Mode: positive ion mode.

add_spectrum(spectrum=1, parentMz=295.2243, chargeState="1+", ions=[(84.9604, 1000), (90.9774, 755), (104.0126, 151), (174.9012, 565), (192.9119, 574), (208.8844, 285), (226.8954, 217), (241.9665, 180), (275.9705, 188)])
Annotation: Reads as inorganic or metal-containing ion. RT = 10.4 min

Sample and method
MS platform: Thermo Fusion
This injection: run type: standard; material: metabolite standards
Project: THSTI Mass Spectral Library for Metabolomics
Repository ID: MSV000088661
